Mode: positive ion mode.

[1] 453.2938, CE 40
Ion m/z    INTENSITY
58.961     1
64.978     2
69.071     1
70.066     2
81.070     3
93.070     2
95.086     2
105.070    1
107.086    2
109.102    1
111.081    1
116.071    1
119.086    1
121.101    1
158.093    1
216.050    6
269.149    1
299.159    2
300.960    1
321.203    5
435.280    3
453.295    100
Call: Tentative composition C22H42N2NaO6+. The call may need more than this one scan. Eluted at 6.2 min.
Peak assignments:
453.295 precursor
299.159 C12H24N2NaO5+
269.149 C11H22N2NaO4+
216.050 C8H10NO6+
121.101 C9H13+
119.086 C9H11+
116.071 C5H10NO2+
111.081 C7H11O+
109.102 C8H13+
107.086 C8H11+
105.070 C8H9+
95.086 C7H11+
93.070 C7H9+
81.070 C6H9+
70.066 C4H8N+
69.071 C5H9+
Possible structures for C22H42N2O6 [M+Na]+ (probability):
N-3-hydroxy-13-methyl-hexadecanoyl glycyl-serine, CC(C)CCCCCCCCCCCC(O)CC(=O)NCC(=O)NC(CO)C(=O)O, p=0.16
CCCCCCCCCCCCCCC(O)CC(=O)NCC(=O)NC(CO)C(=O)O (in silico), p=0.04
not listed, p=0.80

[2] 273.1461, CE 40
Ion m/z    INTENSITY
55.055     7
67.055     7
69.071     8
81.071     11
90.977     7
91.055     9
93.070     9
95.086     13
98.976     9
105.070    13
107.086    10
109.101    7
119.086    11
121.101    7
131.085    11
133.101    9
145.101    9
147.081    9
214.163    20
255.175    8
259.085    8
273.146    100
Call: Ion C15H22NaO3+, likely [M+Na]+ of C15H22O3; structure open. The spectrum may be mixed. Eluted at 6.2 min.
Peak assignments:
273.146 precursor
147.081 C10H11O+
145.101 C11H13+
133.101 C10H13+
131.085 C10H11+
121.101 C9H13+
119.086 C9H11+
109.101 C8H13+
107.086 C8H11+
105.070 C8H9+
95.086 C7H11+
93.070 C7H9+
91.055 C7H7+
81.071 C6H9+
69.071 C5H9+
67.055 C5H7+
55.055 C4H7+

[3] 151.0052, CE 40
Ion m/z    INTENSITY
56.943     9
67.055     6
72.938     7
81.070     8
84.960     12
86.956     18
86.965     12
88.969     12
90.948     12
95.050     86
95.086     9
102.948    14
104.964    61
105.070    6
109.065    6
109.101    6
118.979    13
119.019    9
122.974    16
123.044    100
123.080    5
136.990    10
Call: Mass differences fit C2H6O to 104.964. No formula scored well. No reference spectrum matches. The spectrum may be mixed. Eluted at 6.2 min.

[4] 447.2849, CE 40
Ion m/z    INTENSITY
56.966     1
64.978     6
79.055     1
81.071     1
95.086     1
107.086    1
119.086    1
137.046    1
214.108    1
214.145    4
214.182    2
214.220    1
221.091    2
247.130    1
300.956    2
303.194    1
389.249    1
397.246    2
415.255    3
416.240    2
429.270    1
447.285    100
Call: Tentative composition C25H39N2O5+. Eluted at 6.2 min.

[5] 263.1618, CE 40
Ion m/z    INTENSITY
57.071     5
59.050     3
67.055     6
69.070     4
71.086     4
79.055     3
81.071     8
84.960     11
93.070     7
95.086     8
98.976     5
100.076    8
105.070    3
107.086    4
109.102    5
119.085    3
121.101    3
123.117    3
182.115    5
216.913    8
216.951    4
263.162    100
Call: Tentative composition C14H24NaO3+. The spectrum may be mixed. Eluted at 6.1 min.
Peak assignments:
263.162 precursor
123.117 C9H15+
121.101 C9H13+
119.085 C9H11+
109.102 C8H13+
107.086 C8H11+
105.070 C8H9+
95.086 C7H11+
93.070 C7H9+
81.071 C6H9+
79.055 C6H7+
71.086 C5H11+
69.070 C5H9+
67.055 C5H7+
59.050 C3H7O+
57.071 C4H9+

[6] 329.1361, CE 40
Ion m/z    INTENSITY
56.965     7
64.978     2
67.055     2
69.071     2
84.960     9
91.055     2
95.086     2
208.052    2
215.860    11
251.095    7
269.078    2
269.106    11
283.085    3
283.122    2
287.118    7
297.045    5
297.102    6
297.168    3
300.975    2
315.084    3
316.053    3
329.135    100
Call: Tentative composition C17H22NaO5+. This ion alone may not settle the call. Eluted at 6.2 min.

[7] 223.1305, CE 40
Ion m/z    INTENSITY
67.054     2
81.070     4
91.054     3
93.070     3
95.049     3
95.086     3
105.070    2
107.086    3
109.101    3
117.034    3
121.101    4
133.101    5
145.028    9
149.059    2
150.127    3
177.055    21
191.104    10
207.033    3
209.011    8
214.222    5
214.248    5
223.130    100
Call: Tentative composition C11H20NaO3+. This ion alone may not settle the call. Eluted at 6.1 min.

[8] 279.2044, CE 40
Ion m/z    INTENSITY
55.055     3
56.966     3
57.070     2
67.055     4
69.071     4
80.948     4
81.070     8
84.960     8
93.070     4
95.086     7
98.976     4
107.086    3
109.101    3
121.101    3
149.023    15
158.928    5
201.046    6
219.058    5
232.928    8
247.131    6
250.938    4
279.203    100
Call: Low-mass fragments fit 109.101 C8H13+, 95.086 C7H11+, 81.070 C6H9+, 69.071 C5H9+, 67.055 C5H7+, 57.070 C4H9+, 55.055 C4H7+. No formula scored well. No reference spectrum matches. The spectrum may be mixed. Eluted at 6.2 min.

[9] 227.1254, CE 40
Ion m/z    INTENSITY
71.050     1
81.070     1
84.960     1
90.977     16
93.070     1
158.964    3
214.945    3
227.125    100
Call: Tentative composition C10H20NaO4+. This scan alone may not settle the call. Eluted at 6.2 min.

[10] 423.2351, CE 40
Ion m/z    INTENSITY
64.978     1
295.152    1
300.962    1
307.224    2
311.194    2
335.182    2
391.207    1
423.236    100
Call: Tentative composition C21H36NaO7+. This ion alone may not settle the call. The spectrum may be mixed. Eluted at 6.2 min.

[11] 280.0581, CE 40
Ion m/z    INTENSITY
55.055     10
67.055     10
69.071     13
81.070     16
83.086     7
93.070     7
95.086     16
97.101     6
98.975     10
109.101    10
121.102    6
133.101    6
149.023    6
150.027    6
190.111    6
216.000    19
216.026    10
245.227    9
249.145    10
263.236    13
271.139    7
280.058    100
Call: Low-mass fragments fit 97.101 C7H13+, 95.086 C7H11+, 93.070 C7H9+, 83.086 C6H11+, 81.070 C6H9+, 69.071 C5H9+, 67.055 C5H7+, 55.055 C4H7+. No formula scored well. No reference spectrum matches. The spectrum may be mixed. Eluted at 6.2 min.

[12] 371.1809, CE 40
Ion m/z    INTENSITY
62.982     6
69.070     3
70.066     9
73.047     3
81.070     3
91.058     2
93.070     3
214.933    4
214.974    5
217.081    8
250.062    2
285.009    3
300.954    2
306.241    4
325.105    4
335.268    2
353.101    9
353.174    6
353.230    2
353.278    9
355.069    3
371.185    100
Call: Low-mass fragments fit 93.070 C7H9+, 81.070 C6H9+, 70.066 C4H8N+, 69.070 C5H9+. Commonly read as 70.066 (proline immonium), though other structures fit. No formula scored well. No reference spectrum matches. The spectrum may be mixed. Eluted at 6.1 min.

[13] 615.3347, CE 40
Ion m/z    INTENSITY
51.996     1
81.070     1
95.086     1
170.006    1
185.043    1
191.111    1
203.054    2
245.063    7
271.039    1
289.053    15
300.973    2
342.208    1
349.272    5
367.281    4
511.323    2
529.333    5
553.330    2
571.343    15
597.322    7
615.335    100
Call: Ion C29H52NaO12+, likely [M+Na]+ of C29H52O12; structure open. Eluted at 6.2 min.

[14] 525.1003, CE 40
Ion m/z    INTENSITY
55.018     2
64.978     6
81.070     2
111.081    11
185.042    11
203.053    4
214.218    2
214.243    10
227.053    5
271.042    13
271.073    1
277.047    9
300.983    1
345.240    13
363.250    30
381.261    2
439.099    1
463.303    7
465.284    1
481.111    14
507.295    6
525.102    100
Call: Ion C24H22NaO12+, likely [M+Na]+ of C24H22O12; structure open. The spectrum may be mixed. Eluted at 6.2 min.

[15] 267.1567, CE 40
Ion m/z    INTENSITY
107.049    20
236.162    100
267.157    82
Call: Tentative composition C13H24NaO4+. This ion alone may not settle the call. Eluted at 6.1 min.

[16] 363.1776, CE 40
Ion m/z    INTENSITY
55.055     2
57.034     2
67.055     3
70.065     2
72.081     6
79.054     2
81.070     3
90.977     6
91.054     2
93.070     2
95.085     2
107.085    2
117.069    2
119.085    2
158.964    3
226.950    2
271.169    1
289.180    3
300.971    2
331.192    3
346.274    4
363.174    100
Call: Low-mass fragments fit 107.085 C8H11+, 95.085 C7H11+, 93.070 C7H9+, 91.054 C7H7+, 81.070 C6H9+, 79.054 C6H7+, 72.081 C4H10N+, 70.065 C4H8N+, 67.055 C5H7+, 57.034 C3H5O+, 55.055 C4H7+. Commonly read as 91.054 (benzyl or tropylium), 70.065 (proline immonium), though other structures fit. No formula scored well. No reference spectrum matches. Eluted at 6.2 min.

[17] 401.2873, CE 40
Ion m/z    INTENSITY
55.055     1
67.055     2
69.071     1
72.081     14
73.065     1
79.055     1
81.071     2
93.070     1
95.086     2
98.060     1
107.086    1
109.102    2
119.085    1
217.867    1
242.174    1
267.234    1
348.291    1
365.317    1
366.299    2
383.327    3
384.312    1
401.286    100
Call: [M+H]+ of C18H36N6O4; a weak lead is isoleucylleucylarginine, CCC(C)C(N)C(=O)NC(CC(C)C)C(=O)NC(CCCN=C(N)N)C(=O)O or something close to it. The call may need more than this one scan. Eluted at 6.2 min.
Peak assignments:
401.286 precursor
119.085 C9H11+
109.102 C8H13+
107.086 C8H11+
98.060 C5H8NO+
95.086 C7H11+
93.070 C7H9+
81.071 C6H9+
79.055 C6H7+
73.065 C4H9O+
72.081 C4H10N+
69.071 C5H9+
67.055 C5H7+
55.055 C4H7+

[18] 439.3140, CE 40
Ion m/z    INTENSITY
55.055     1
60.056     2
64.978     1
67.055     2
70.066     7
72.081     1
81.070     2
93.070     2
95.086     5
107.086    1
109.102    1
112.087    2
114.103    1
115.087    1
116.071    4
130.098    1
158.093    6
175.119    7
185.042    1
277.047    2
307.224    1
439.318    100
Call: Low-mass fragments fit 158.093 C6H12N3O2+, 130.098 C5H12N3O+, 116.071 C5H10NO2+, 115.087 C5H11N2O+, 114.103 C5H12N3+, 112.087 C5H10N3+, 109.102 C8H13+, 107.086 C8H11+, 95.086 C7H11+, 93.070 C7H9+, 81.070 C6H9+, 72.081 C4H10N+, 70.066 C4H8N+, 67.055 C5H7+, 55.055 C4H7+. Commonly read as 70.066 (proline immonium), though other structures fit. No formula scored well. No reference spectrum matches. The spectrum may be mixed. Eluted at 6.2 min.

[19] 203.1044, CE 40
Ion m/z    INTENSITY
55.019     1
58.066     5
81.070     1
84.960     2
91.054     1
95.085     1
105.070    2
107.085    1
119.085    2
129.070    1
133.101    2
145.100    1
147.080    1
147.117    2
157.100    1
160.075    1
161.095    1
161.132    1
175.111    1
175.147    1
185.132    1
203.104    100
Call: The ion is C11H16NaO2+. This ion alone may not settle the call. Eluted at 6.1 min.

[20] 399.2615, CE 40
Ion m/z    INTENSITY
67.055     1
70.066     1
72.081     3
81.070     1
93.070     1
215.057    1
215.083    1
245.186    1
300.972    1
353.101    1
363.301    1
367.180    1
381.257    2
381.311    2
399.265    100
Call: Low-mass fragments fit 93.070 C7H9+, 81.070 C6H9+, 72.081 C4H10N+, 70.066 C4H8N+, 67.055 C5H7+. Commonly read as 70.066 (proline immonium), though other structures fit. No formula scored well. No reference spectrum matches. Eluted at 6.2 min.

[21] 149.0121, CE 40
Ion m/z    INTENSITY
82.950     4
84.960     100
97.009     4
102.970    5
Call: Likely inorganic or metal-containing ion. Eluted at 6.1 min.

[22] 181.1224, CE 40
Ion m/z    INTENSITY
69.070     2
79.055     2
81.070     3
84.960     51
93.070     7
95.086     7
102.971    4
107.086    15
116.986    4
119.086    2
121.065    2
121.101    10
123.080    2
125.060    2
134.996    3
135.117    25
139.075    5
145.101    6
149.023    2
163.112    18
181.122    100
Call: Tentatively Dihydroactinidiolide, CC1(C)CCCC2(C)OC(=O)C=C12 (C11H16O2, [M+H]+). Eluted at 6.1 min.
Peak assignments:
181.122 precursor
163.112 C11H15O+ (loss of H2O)
145.101 C11H13+ (loss of 2 H2O)
139.075 C8H11O2+ (loss of C3H6)
135.117 C10H15+ (loss of CH2O2)
125.060 C7H9O2+ (loss of C4H8)
123.080 C8H11O+ (loss of C3H6O)
121.101 C9H13+ (loss of C2H4O2)
121.065 C8H9O+ (loss of C3H8O)
119.086 C9H11+ (loss of C2H6O2)
107.086 C8H11+ (loss of C3H6O2)
95.086 C7H11+ (loss of C4H6O2)
93.070 C7H9+ (loss of C4H8O2)
81.070 C6H9+
79.055 C6H7+
Possible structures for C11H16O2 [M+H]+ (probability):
Dihydroactinidiolide, CC1(C)CCCC2(C)OC(=O)C=C12, p=0.57
6,6,8-trimethyl-2-oxabicyclo[3.3.1]non-7-en-3-one, CC1=CC(C)(C)C2CC(=O)OC1C2, p=0.05
CC1=C(C)C2(C)CC(=O)OC2(C)C1, p=0.03
2-(3,3-dimethyl-2-bicyclo[2.2.1]heptanylidene)acetic acid, CC1(C)C(=CC(=O)O)C2CCC1C2, p=0.03
not listed, p=0.32

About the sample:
Sample origin: Triticum aestivum
Instrument: Thermo Q Exactive HF-X Orbitrap
Method: positive polarity, C18
Material: grain
Strain: Zhoumai 22
Extract: 80% methanol
Sample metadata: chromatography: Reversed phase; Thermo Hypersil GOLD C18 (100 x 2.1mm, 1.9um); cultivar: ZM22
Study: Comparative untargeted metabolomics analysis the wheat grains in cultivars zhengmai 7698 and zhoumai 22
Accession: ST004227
